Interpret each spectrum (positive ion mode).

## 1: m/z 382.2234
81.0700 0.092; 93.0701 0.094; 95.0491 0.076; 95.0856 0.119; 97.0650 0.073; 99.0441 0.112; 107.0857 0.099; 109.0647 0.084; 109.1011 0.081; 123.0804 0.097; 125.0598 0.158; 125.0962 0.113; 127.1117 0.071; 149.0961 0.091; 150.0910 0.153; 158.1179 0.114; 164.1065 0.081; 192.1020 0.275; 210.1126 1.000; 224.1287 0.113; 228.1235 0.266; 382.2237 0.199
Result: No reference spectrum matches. Formula candidates: C20H32NO6+ (score 0.74, explains 100%). Low-mass fragments fit 158.1179 C8H16NO2+, 125.0598 C7H9O2+, 95.0856 C7H11+. tR 4.4 min.

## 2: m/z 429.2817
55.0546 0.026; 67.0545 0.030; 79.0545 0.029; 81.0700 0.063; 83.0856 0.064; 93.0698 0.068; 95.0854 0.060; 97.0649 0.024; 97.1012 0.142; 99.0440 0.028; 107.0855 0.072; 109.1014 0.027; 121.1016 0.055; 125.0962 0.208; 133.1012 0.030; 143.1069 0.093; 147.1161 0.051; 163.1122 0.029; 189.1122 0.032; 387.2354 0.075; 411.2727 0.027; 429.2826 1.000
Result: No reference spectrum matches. No confident formula. Precursor loses H2O to 411.2727, C3H6 to 387.2354. Low-mass fragments fit 143.1069 C8H15O2+, 107.0855 C8H11+, 97.1012 C7H13+. tR 5.2 min.

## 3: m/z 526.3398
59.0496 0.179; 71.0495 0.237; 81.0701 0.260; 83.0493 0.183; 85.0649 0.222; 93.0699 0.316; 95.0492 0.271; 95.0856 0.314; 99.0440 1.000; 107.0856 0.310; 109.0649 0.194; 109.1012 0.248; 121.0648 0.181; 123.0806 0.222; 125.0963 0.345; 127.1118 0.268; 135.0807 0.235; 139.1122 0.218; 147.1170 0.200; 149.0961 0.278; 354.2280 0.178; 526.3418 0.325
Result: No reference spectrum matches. Formula candidates: C25H52NO8S+ (score 0.17, explains 100%). Low-mass fragments fit 99.0440 C5H7O2+, 95.0856 C7H11+, 93.0699 C7H9+. tR 4.7 min.

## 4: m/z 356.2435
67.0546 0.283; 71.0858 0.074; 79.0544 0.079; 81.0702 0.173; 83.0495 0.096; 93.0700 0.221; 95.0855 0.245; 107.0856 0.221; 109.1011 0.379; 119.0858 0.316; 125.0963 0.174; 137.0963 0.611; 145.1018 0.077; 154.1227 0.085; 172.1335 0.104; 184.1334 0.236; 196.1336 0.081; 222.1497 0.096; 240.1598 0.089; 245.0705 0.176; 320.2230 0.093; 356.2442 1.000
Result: Peaks explained: 137.0963 C9H13O+, 119.0858 C9H11+, 109.1011 C8H13+. Tentative composition C19H34NO5+. tR 5.3 min.

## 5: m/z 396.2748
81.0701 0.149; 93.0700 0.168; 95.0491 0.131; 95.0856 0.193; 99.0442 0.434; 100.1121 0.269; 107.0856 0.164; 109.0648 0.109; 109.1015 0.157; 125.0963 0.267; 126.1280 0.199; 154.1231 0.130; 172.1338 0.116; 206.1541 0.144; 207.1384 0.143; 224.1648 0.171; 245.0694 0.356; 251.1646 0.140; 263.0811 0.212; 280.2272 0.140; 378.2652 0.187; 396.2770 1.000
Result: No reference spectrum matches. No confident formula. Precursor loses H2O to 378.2652. Low-mass fragments fit 126.1280 C8H16N+, 100.1121 C6H14N+, 99.0442 C5H7O2+. tR 5.3 min.

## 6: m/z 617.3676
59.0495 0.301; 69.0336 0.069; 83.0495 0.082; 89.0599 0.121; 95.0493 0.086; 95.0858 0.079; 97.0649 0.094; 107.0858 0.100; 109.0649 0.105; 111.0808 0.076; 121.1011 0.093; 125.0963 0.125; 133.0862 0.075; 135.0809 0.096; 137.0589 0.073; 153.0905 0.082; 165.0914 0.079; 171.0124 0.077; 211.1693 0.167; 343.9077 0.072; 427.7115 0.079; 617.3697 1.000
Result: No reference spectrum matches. Formula candidates: C35H53O9+ (score 0.69, explains 83%). Top candidate: [M+H]+ of C35H52O9. Low-mass fragments fit 109.0649 C7H9O+, 89.0599 C4H9O2+, 59.0495 C3H7O+. tR 5.4 min.

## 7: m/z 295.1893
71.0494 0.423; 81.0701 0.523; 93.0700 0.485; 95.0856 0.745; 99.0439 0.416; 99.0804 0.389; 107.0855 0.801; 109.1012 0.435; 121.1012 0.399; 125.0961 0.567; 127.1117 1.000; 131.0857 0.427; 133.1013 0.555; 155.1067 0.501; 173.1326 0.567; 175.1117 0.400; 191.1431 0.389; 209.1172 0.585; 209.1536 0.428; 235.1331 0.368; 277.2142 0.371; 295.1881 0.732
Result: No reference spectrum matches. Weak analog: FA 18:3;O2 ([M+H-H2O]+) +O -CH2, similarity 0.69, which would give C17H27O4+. Formula candidates: C17H27O4+ (score 0.58, explains 96%). Top candidate: [M+H]+ of C17H26O4. Low-mass fragments fit 127.1117 C8H15O+, 107.0855 C8H11+, 95.0856 C7H11+. tR 4.5 min.

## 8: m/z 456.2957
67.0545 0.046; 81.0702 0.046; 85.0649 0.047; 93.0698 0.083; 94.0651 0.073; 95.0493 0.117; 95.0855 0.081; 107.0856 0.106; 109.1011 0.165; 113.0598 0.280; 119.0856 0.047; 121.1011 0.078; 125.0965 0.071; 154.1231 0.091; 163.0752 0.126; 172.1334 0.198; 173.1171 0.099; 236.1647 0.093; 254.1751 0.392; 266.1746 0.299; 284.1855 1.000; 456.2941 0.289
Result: Tentative composition C24H42NO7+. tR 5.4 min.

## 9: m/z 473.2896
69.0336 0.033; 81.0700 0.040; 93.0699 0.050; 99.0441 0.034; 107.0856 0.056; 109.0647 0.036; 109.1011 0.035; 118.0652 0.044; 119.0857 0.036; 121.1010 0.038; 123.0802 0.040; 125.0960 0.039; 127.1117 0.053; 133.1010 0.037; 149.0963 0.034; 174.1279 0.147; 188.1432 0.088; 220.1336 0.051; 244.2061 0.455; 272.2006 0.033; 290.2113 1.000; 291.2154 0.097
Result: Tentative composition C28H41O6+. This spectrum alone may not be enough to confirm it. tR 5.3 min.

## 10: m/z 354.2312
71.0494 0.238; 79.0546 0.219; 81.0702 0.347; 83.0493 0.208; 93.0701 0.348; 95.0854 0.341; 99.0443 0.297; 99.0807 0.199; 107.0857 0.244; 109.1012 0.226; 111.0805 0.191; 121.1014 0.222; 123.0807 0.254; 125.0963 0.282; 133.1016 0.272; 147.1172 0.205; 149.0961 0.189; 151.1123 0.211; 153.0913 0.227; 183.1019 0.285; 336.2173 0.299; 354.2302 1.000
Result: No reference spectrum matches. Formula candidates: C16H36NO5S+ (score 0.10, explains 95%). Low-mass fragments fit 95.0854 C7H11+, 93.0701 C7H9+, 81.0702 C6H9+. tR 4.8 min.

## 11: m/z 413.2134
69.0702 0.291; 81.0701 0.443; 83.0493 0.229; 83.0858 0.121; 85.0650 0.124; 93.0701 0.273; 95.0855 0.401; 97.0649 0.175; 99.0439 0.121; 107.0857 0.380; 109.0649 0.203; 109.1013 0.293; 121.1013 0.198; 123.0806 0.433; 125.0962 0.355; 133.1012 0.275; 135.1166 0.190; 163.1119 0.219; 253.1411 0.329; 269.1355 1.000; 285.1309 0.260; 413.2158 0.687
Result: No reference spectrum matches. Formula candidates: C19H34NaO8+ (score 0.18, explains 100%). Low-mass fragments fit 107.0857 C8H11+, 95.0855 C7H11+, 81.0701 C6H9+. tR 4.9 min.

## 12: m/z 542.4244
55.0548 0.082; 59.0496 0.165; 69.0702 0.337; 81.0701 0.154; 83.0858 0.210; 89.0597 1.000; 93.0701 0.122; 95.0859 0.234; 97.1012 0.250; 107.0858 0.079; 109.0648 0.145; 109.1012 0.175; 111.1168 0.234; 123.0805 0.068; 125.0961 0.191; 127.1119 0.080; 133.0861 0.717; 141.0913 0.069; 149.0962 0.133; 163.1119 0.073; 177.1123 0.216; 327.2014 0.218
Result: Likely formula C27H56O9 ([M+NH4]+, ion C27H60NO9+). tR 5.3 min.
Ranked candidates for C27H56O9 [M+NH4]+: CCCCCCCCCCCC(O)COCCOCCOCCOCCOCCOCCOCCO (in silico) 0.09; CCCCCCCCCCCCOCOCCOCCOCCOCCOCCOCCOCCO 0.05; something else 0.86

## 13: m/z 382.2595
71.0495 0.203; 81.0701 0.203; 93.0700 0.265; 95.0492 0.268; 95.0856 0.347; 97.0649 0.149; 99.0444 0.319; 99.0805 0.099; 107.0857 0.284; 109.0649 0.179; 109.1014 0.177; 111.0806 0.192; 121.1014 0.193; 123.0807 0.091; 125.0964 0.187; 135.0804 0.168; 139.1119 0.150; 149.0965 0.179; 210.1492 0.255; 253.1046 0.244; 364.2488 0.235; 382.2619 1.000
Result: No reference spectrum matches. Formula candidates: C21H36NO5+ (score 0.82, explains 95%). Precursor loses H2O to 364.2488. Low-mass fragments fit 107.0857 C8H11+, 99.0444 C5H7O2+, 95.0856 C7H11+. tR 5.0 min.

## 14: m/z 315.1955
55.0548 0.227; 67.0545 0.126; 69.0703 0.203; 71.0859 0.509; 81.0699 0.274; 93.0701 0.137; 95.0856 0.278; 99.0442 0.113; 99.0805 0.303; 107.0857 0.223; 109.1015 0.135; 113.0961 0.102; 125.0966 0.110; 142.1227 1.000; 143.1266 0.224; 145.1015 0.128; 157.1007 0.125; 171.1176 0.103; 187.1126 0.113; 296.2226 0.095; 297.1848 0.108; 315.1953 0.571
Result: Main product ions: 99.0805 C6H11O+, 95.0856 C7H11+, 81.0699 C6H9+, 71.0859 C5H11+. Likely formula C20H26O3 ([M+H]+, ion C20H27O3+). tR 5.0 min.
Ranked candidates for C20H26O3 [M+H]+: 4-Oxoretinoic acid, CC(C=CC1=C(C)C(=O)CCC1(C)C)=CC=CC(C)=CC(=O)O 0.44; something else 0.56

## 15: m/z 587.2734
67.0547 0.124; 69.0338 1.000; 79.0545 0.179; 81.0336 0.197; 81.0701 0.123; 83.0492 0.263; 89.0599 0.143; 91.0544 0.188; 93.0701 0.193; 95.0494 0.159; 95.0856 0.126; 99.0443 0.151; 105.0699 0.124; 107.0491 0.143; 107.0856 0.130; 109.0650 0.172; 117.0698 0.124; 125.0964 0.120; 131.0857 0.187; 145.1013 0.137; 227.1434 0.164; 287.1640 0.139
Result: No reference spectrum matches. No confident formula. Low-mass fragments fit 83.0492 C5H7O+, 81.0336 C5H5O+, 69.0338 C4H5O+. tR 4.4 min.

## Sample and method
MS platform: Q Exactive
Method: C18 RP-UHPLC Q Exactive positive
Run type: blank
Study: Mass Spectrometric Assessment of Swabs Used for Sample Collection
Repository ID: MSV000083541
